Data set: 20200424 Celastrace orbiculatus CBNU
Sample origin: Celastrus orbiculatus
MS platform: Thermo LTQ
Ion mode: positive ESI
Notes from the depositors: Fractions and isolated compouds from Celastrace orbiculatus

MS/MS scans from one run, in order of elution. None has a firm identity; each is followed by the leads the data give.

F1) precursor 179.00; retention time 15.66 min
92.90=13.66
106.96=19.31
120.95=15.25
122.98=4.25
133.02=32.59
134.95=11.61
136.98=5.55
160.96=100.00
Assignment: Reads as inorganic or metal-containing ion.

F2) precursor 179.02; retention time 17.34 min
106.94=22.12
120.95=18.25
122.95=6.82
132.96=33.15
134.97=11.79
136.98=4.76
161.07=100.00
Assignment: Reads as inorganic or metal-containing ion.

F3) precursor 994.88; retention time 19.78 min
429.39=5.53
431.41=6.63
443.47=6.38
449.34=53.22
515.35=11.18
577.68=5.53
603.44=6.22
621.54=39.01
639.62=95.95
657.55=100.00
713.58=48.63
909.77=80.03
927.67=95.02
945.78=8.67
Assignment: Tentative composition C64H116NO6+.

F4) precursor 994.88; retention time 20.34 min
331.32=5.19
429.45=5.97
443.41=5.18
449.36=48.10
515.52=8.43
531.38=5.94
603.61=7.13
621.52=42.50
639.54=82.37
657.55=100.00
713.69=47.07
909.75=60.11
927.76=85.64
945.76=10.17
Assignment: Tentative composition C64H116NO6+.

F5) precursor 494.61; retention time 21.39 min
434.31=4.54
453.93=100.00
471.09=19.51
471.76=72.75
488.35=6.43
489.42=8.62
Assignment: Reads as inorganic or metal-containing ion.

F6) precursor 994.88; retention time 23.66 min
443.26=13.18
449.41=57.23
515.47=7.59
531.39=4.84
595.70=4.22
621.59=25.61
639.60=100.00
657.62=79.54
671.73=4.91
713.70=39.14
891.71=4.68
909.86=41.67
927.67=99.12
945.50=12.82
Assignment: Tentative composition C64H116NO6+.

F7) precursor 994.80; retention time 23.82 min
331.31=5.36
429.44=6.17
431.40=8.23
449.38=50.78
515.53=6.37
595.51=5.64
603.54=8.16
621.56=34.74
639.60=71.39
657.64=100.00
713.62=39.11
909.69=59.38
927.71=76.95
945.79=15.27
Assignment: Tentative composition C65H104NO6+. This scan alone may not settle the call.
